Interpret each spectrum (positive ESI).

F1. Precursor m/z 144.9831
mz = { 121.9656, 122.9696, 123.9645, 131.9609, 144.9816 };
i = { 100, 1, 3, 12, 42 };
Tentative composition C5H2N2NaS+. The call may need more than this one scan. Much of the strong signal is not assigned to this ion. RT = 616 s

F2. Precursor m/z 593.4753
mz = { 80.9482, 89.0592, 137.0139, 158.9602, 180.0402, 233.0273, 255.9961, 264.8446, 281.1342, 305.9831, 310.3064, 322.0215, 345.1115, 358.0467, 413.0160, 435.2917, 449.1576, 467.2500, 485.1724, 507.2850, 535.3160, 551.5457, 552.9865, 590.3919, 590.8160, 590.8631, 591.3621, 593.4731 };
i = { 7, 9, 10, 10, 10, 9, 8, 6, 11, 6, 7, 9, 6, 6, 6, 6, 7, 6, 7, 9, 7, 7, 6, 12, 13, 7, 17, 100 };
Tentative composition C36H65O6+. This scan alone may not settle the call. RT = 616 s

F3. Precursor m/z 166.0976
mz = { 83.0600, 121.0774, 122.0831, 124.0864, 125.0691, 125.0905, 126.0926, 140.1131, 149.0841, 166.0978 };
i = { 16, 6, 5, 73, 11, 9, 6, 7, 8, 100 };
C8H12N3O+; most likely C8H11N3O as [M+H]+. No structure assigned. Class: Organonitrogen compounds. This scan alone may not settle the call. RT = 618 s.
Annotated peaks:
- 166.0978: C8H12N3O+ precursor
- 124.0864: C6H10N3+ loss of C2H2O
- 83.0600: C4H7N2+ loss of C4H5NO

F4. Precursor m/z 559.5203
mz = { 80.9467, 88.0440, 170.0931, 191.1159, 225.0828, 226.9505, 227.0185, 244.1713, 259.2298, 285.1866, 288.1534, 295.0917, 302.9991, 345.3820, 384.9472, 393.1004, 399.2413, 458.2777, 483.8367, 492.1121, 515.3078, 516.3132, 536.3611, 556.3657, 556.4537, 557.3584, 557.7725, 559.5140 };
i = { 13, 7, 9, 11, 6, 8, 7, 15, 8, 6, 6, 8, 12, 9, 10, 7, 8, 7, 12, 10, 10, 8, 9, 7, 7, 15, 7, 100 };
Tentative composition C34H68N2NaO2+. Another ion of the same compound would help confirm this. RT = 619 s

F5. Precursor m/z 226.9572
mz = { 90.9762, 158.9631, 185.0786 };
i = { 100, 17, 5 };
Likely inorganic or metal-containing ion. This scan alone may not settle the call. RT = 625 s

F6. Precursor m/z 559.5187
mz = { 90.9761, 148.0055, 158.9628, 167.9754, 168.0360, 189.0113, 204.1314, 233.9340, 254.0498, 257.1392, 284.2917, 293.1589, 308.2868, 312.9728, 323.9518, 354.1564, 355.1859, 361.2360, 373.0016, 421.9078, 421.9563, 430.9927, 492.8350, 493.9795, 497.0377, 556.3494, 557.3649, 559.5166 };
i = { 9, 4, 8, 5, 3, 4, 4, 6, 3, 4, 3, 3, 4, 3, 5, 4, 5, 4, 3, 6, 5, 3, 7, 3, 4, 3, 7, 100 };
Tentative composition C34H68N2NaO2+. Another ion of the same compound would help confirm this. RT = 625 s

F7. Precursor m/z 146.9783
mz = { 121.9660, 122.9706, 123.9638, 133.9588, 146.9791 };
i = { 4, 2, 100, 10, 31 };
Likely inorganic or metal-containing ion. RT = 625 s

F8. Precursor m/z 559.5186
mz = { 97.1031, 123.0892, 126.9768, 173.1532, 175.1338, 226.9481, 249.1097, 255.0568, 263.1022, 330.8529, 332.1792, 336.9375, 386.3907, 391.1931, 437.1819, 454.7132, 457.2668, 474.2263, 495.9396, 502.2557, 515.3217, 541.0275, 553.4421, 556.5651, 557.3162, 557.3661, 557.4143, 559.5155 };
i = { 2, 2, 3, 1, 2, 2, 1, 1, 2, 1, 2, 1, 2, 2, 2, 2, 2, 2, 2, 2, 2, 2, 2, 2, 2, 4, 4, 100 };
Tentative composition C34H68N2NaO2+. Another ion of the same compound would help confirm this. RT = 626 s

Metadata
Source: Homo sapiens
MS platform: maXis
Study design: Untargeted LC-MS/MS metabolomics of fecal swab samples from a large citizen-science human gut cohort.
Run details: clinical group: unhealthy (not otherwise specified); extract: 90% ethanol, resuspended in 50% methanol; material: feces
Title: AmericanGut3K dataset
Tags: Fecal
MassIVE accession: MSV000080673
